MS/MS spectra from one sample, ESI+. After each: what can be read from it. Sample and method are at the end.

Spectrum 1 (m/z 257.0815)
91.0548 92 C7H7+ benzyl/tropylium
95.0499 292 C6H7O+ from *c1ccc(O)cc1
107.0494 415 C7H7O+ (C8H6O3 lost)
108.0530 33
119.0490 50 C8H7O+ (C7H6O3 lost)
121.0643 60 C8H9O+ (C7H4O3 lost)
123.0442 472 C7H7O2+ (C8H6O2 lost)
124.0474 58
135.0447 204 C8H7O2+ (C7H6O2 lost)
137.0235 274 C7H5O3+ (C8H8O lost)
153.0698 89 C12H9+ (C3H4O4 lost)
163.0399 296 C9H7O3+ from *C1COc2cc(O)ccc2C1=O
165.0690 36
181.0644 95 C13H9O+ (C2H4O3 lost)
199.0757 337 C13H11O2+ (C2H2O2 lost)
211.0750 31
227.0696 162 C14H11O3+ (CH2O lost)
237.0548 72
239.0703 34
255.0646 999
257.0786 87 C15H13O4+ precursor
Identity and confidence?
Likely Dihydrodaidzein, O=C1c2ccc(O)cc2OCC1c1ccc(O)cc1 (C15H12O4, [M+H]+). Class: Isoflavonoids. RT = 3.9 min.
Ranked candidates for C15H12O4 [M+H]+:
Dihydrodaidzein, O=C1c2ccc(O)cc2OCC1c1ccc(O)cc1, p=0.78
isoliquiritigenin, O=C(C=Cc1ccc(O)cc1)c1ccc(O)cc1O, p=0.04
5-hydroxy-3-(4-hydroxyphenyl)-2,3-dihydrochromen-4-one, O=C1c2c(O)cccc2OCC1c1ccc(O)cc1, p=0.03
something else, p=0.15

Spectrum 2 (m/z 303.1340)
124.0764 145 C7H10NO+ (C9H9NO3 lost)
138.0932 89
148.0759 81 C9H10NO+ (C7H9NO3 lost)
180.1025 98 C10H14NO2+ (C6H5NO2 lost)
201.1030 75 C12H13N2O+ (C4H6O3 lost)
201.1390 82 C13H17N2+ (C3H2O4 lost)
212.1061 130
214.1216 194
215.0809 132 C12H11N2O2+ (C4H8O2 lost)
227.0791 98
227.1174 72 C14H15N2O+ (C2H4O3 lost)
228.0851 131
229.0975 73 C13H13N2O2+ (C3H6O2 lost)
229.1337 402 C14H17N2O+ (C2H2O3 lost)
243.1124 276 C14H15N2O2+ (C2H4O2 lost)
255.0667 390
256.0675 111
257.1287 999 C15H17N2O2+ (CH2O2 lost)
258.1340 207
283.0370 77
285.1220 243
286.1245 76
What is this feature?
Ion C16H19N2O4+, likely [M+H]+ of C16H18N2O4; structure open. This scan alone may not settle the call. RT = 3.9 min

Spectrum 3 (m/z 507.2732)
85.0286 169 C4H5O2+
105.0699 74 C8H9+
107.0865 59 C8H11+
119.0871 96
123.0797 73 C8H11O+
126.0220 283 C2H8NO3S+
137.0947 102
144.1027 123 C7H14NO2+
161.1355 66 C9H21S+
162.1123 89 C7H16NO3+
175.1479 172 C13H19+
185.1331 152 C14H17+
193.1619 97
203.1434 213 C14H19O+
221.1550 499 C14H21O2+
222.1540 68
328.1585 72 C16H26NO4S+ (C7H17NO4 lost)
346.1719 81
381.2774 137
382.2594 950 C21H36NO5+ (C2H7NO3S lost)
383.2637 303
507.2741 999 C23H43N2O8S+ precursor
Identity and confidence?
Tentative composition C23H43N2O8S+. RT = 4.0 min

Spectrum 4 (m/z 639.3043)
102.0554 40 C4H8NO2+
183.1487 46 C10H19N2O+
198.1322 47
215.1384 141
216.1385 34
243.1335 45 C11H19N2O4+
260.1931 41
334.1386 36
343.1606 60 C14H23N4O6+
345.1443 999 C18H21N2O5+
346.1494 178
347.1581 49
357.2473 78
358.2635 41
470.2296 85 C25H32N3O6+ (C8H11NO3 lost)
514.2241 46 C31H32NO6+ (C2H11N3O3 lost)
602.0234 64
639.3069 62 C33H43N4O9+ precursor
Identity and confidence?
Ion C33H43N4O9+, likely [M+H]+ of C33H42N4O9; structure open. This scan alone may not settle the call. RT = 4.0 min

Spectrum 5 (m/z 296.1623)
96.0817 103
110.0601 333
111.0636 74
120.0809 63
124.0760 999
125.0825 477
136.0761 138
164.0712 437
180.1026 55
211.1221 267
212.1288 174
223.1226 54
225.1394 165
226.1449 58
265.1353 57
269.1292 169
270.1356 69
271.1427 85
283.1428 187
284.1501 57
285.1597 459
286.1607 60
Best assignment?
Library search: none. Formula: undetermined. By mass alone: 136.0761 C8H10NO+, 125.0825 C5H9N4+, 124.0760 C7H10NO+, 120.0809 C8H10N+, 110.0601 C6H8NO+. RT = 4.1 min

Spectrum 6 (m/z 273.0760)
77.0386 47 C6H5+ (C9H8O5 lost)
95.0488 358 C6H7O+ (C9H6O4 lost)
107.0494 285 C7H7O+ (C8H6O4 lost)
108.0534 40
121.0290 135 C7H5O2+ (C8H8O3 lost)
121.0651 41 C8H9O+ (C7H4O4 lost)
123.0442 999 C7H7O2+ (C8H6O3 lost)
124.0485 47
151.0385 461 C8H7O3+ (C7H6O2 lost)
153.0187 295 C7H5O4+ (C8H8O lost)
153.0699 36
157.0663 50
179.0340 465 C9H7O4+ (C6H6O lost)
181.0645 65 C13H9O+ (C2H4O4 lost)
199.0758 69 C13H11O2+ (C2H2O3 lost)
225.0541 226 C14H9O3+ (CH4O2 lost)
226.0566 41
227.0705 498 C14H11O3+ (CH2O2 lost)
228.0755 59
255.0643 243
256.0676 66
273.0770 144 C15H13O5+ precursor
What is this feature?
[M+H]+ of C15H12O5; best candidate, uncertain: BIDD:ER0071, O=C1c2c(O)cc(O)cc2OCC1c1ccc(O)cc1. RT = 4.2 min.
Ranked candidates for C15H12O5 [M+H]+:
BIDD:ER0071, O=C1c2c(O)cc(O)cc2OCC1c1ccc(O)cc1, p=0.51
6-Hydroxydihydrodaidzein, O=C1c2cc(O)c(O)cc2OCC1c1ccc(O)cc1, p=0.18
8-Hydroxydihydrodaidzein, O=C1c2ccc(O)c(O)c2OCC1c1ccc(O)cc1, p=0.05
7,8-dihydroxy-3-(4-hydroxyphenyl)-3,4-dihydrochromen-2-one, O=C1Oc2c(ccc(O)c2O)CC1c1ccc(O)cc1, p=0.04
something else, p=0.22

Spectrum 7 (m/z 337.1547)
105.0695 40 C8H9+
121.0638 31
147.1174 39 C11H15+ (C9H6N2O3 lost)
164.0701 31 C9H10NO2+ (C11H11NO lost)
208.0959 31
229.1206 28
241.0530 36
265.1014 36
277.0968 59 C17H13N2O2+ (C3H8O lost)
280.0911 32
293.0596 29
293.0922 163 C17H13N2O3+ (C3H8 lost)
294.0999 169 C17H14N2O3+•
295.0973 46
307.1049 91
308.1144 64
309.1249 119 C18H17N2O3+ (C2H4 lost)
310.1321 64 C18H18N2O3+•
321.1268 147
322.1307 578 C19H18N2O3+•
323.1361 89
337.1536 999 C20H21N2O3+ precursor
Best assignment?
Ion C20H21N2O3+, likely [M+H]+ of C20H20N2O3; structure open. RT = 4.3 min

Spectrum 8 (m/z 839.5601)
215.1396 276
227.1767 100
286.1786 263
298.2104 90
310.2141 123 C18H30O4+•
328.2253 204
381.2552 136
399.2613 415 C18H39O9+
400.2630 88
411.2962 106 C20H43O8+
423.3007 93
441.3080 134 C21H45O9+
484.3479 135
494.3329 300
495.3391 74
512.3454 999
513.3473 371
597.4343 98 C32H62NaO8+
607.4189 226
625.4290 687 C33H62NaO9+
626.4308 243
839.5569 75 C48H80NaO10+ precursor
Identity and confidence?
Tentative composition C48H80NaO10+. This scan alone may not settle the call. RT = 4.3 min.
Ranked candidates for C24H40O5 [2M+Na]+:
cholic acid, CC(CCC(=O)O)C1CCC2C3C(O)CC4CC(O)CCC4(C)C3CC(O)C12C, p=0.13
3a,4b,12a-Trihydroxy-5b-cholanoic acid, CC(CCC(=O)O)C1CCC2C3CCC4C(O)C(O)CCC4(C)C3CC(O)C12C, p=0.03
something else, p=0.84

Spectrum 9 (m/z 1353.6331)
97.0288 64 C5H5O2+
109.0283 264 C6H5O2+
127.0390 181 C6H7O3+
145.0475 96
163.0608 236 C6H11O5+
169.0496 931 C8H9O4+
187.0611 532 C8H11O5+
229.0699 105
247.0818 999 C10H15O7+
248.0872 124
379.1235 150 C15H23O11+
381.3169 76 C27H41O+
421.3460 367 C30H45O+
422.3492 125
439.3564 463 C30H47O2+
440.3633 202
441.3636 63
457.3694 547 C30H49O3+
458.3650 131
597.3793 108
615.3851 99
633.3956 67
Which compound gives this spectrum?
Ion C63H101O31+, likely [M+H]+ of C63H100O31; structure open. RT = 4.3 min.
Ranked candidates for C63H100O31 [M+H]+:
CC(=O)OCC1OC(OC2C(O)COC(OC3C(O)C(C)(C)CC4C5=CCC6C7(C)CCC(OC8OC(C(=O)O)C(O)C(O)C8OC8OC(CO)C(O)C(O)C8OC8OC(CO)C(O)C(O)C8O)C(C)(CO)C7CCC6(C)C5(C)CCC43C)C2O)C(O)C(O)C1OC(C)=O (in silico), p=0.07
CC(=O)OCC1OC(OC2C(O)COC(OC3C(O)C(C)(C)CC4C5=CCC6C7(C)CCC(OC8OC(C(=O)O)C(O)C(O)C8OC8OC(CO)C(O)C(O)C8OC8OC(CO)C(O)C(O)C8O)C(C)(CO)C7CCC6(C)C5(C)CCC43C)C2O)C(O)C(OC(C)=O)C1O (in silico), p=0.05
something else, p=0.88

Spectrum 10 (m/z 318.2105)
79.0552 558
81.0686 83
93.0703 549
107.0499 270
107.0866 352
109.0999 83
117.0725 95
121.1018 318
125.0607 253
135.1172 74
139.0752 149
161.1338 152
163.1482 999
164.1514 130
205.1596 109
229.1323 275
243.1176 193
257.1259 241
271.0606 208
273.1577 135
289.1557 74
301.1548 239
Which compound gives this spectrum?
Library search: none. Formula: undetermined. By mass alone: 107.0499 C7H7O+, 93.0703 C7H9+. RT = 4.4 min

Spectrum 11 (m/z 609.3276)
124.0769 39
180.1021 999 C10H14NO2+
181.1055 110
303.1708 479 C17H23N2O3+
304.1746 95
317.1521 31
484.2435 59 C26H34N3O6+ (C7H11NO lost)
Which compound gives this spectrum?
Ion C33H45N4O7+, likely [M+H]+ of C33H44N4O7; structure open. RT = 4.5 min.
Ranked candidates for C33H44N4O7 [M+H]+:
CCC1=C(C)C(Cc2[nH]c(Cc3[nH]c(CC4NC(=O)C(C)=C4CCO)c(C)c3CCC(=O)O)c(CCC(=O)O)c2C)NC1=O, p=0.30
CC=C1C(=O)NC(Cc2[nH]c(Cc3[nH]c(=CC4NC(=O)C(C)C4CC)c(=CO)c3CCC(=O)O)c(CCC(=O)O)c2C)C1C, p=0.04
CCC1C(=O)NC(Cc2[nH]c(Cc3[nH]c(C=C4NC(=O)C(C)C4CC)c(C)c3CCC(=O)O)c(CCC(=O)O)c2C)C1=CO, p=0.04
something else, p=0.62

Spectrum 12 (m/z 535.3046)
85.0308 49
126.0218 60 C2H8NO3S+
135.1164 32
142.9386 44
170.0832 31
180.1011 44
249.1890 74 C13H29O2S+
335.2371 38
353.2426 59 C19H33N2O4+ (C6H14O4S lost)
409.1182 34
409.1786 999
410.1823 254
410.2901 174 C23H40NO5+ (C2H7NO3S lost)
411.1863 54
411.2934 39
412.3073 57 C23H42NO5+ (C2H5NO3S lost)
533.2561 184
535.3013 100 C25H47N2O8S+ precursor
Identity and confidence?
Ion C25H47N2O8S+, likely [M+H]+ of C25H46N2O8S; structure open. This scan alone may not settle the call. RT = 4.5 min.
Ranked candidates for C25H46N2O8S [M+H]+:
C[N+](C)(C)CC(CC(=O)[O-])OC(=O)CCCCCCCC=CCCCCCC(=O)NCCS(=O)(=O)O (in silico), p=0.16
something else, p=0.84

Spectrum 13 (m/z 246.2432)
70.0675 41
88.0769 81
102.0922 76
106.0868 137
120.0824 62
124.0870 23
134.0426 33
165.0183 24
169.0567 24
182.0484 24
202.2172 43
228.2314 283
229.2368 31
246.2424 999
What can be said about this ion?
The ion is C14H32NO2+. This scan alone may not settle the call. RT = 4.5 min

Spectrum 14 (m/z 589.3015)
283.0613 69
299.1430 50 C22H19O+
333.1829 42 C18H25N2O4+
346.1932 116
348.2079 231 C22H26N3O+
349.2126 62
392.1969 132 C23H26N3O3+ (C10H15NO3 lost)
393.2005 31
405.2056 82
406.2121 185 C24H28N3O3+ (C9H13NO3 lost)
407.2163 49
421.2364 199
422.2410 44
447.2172 72 C28H31O5+ (C5H10N4O lost)
448.2167 30
464.2188 999 C26H30N3O5+ (C7H11NO lost)
465.2239 874
466.2318 378
467.2394 64
589.3000 298 C33H41N4O6+ precursor
Best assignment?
Ion C33H41N4O6+, likely [M+H]+ of C33H40N4O6; structure open. Class: Tetrapyrroles and derivatives. RT = 4.6 min.
Ranked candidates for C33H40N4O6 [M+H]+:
CC=C1C(=CC2=NC(=Cc3[nH]c(CC4NC(=O)C(CC)=C4C)c(C)c3CCC(=O)O)C(CCC(=O)O)=C2C)NC(=O)C1C (in silico), p=0.13
something else, p=0.87

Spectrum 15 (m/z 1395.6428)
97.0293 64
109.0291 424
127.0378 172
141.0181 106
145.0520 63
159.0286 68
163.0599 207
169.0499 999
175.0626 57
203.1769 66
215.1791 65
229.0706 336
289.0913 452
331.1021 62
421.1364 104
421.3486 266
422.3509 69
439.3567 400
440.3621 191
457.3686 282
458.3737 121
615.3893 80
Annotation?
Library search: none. Formula: undetermined. By mass alone: 109.0291 C6H5O2+, 97.0293 C5H5O2+. RT = 4.6 min

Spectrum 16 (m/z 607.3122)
148.0761 276 C9H10NO+
166.0868 999 C9H12NO2+
167.0901 95
180.1022 100 C10H14NO2+
273.1605 154 C16H21N2O2+
274.1618 36
291.1701 250 C16H23N2O3+
292.1729 55
303.1744 30
305.1483 31
357.1467 38
480.2111 51
482.2290 62 C26H32N3O6+ (C7H11NO lost)
Best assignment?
Ion C33H43N4O7+, likely [M+H]+ of C33H42N4O7; structure open. Class: Tetrapyrroles and derivatives. RT = 4.7 min

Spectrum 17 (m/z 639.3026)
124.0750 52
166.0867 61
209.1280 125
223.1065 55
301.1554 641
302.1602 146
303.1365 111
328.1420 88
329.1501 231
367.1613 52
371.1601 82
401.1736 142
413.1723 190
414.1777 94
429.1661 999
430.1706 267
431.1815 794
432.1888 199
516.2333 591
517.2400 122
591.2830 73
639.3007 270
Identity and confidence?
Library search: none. Candidate ion formulas, none certain: C33H43N4O9+ (score 0.26, explains 96%). RT = 4.8 min

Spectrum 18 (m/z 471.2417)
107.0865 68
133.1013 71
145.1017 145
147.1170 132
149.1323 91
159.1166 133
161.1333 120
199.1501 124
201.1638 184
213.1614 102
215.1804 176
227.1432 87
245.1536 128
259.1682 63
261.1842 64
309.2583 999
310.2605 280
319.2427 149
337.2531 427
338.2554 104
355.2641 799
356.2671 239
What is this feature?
Ion C24H39O7S+, likely [M+H]+ of C24H38O7S; structure open. RT = 4.9 min

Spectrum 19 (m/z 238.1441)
109.0658 54 C7H9O+ (C6H11NO2 lost)
119.0861 69 C9H11+ (C4H9NO3 lost)
136.1124 190 C9H14N+ (C4H6O3 lost)
137.0999 39
137.1120 40
148.0751 109 C9H10NO+ (C4H10O2 lost)
149.0792 36
150.1278 36
178.1230 999 C11H16NO+ (C2H4O2 lost)
179.1267 84
238.1454 126 C13H20NO3+ precursor
Annotation?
Ion C13H20NO3+, likely [M+H]+ of C13H19NO3; structure open. RT = 4.9 min

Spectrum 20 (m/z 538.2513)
147.1184 35 C8H16FO+
325.1995 33 C19H27F2O2+
447.2513 35 C27H33N3O3+•
457.3240 44
466.2625 36
502.2248 88 C30H31FN2O4+•
503.2315 38
520.2415 183 C30H32F2N3O3+ (H2O lost)
521.2464 37
535.3486 34
538.2502 999 C30H34F2N3O4+ precursor
What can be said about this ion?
Tentative composition C30H34F2N3O4+. This scan alone may not settle the call. RT = 5.0 min.
Ranked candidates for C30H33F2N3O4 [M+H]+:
CC(C)(O)c1ccc(CN2CCC(c3ccc4ncc(C5CCC(=O)NC5=O)cc4c3F)C(C)(O)C2)cc1F, p=0.26
Cc1cccc(C(F)F)c1Oc1ccc(C(C)(C)O)cc1-c1cn(C)c(=O)c2[nH]c(C(=O)NC(C)(C)C)cc12, p=0.06
Cc1cc(F)cc(C)c1Oc1ccc(C(C)(O)CF)cc1-c1cn(C)c(=O)c2[nH]c(C(=O)NC(C)(C)C)cc12, p=0.03
something else, p=0.65

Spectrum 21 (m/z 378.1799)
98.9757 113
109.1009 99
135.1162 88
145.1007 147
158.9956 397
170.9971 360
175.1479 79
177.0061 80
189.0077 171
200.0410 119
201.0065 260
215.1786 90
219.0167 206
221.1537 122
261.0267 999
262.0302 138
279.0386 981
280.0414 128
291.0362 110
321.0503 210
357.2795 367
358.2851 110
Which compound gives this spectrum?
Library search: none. Formula: undetermined. By mass alone: 109.1009 C8H13+. RT = 5.1 min

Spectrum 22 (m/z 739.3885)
145.0504 16 C6H9O4+
301.1581 15
357.2765 38 C22H38NaO2+
358.2838 46
359.2886 17
411.2937 15
739.3889 999 C36H60NaO14+ precursor
Which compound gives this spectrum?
Ion C36H60NaO14+, likely [M+Na]+ of C36H60O14; structure open. Class: Steroids and steroid derivatives. This ion alone may not settle the call. RT = 5.1 min

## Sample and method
Sample origin: Acinonyx jubatus
Mass spectrometer: maXis
Sample metadata: material: feces; health: healthy; treatment: Special Beef diet
Dataset: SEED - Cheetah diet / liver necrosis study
Tags: cheetah, liver, diet, food, fecal
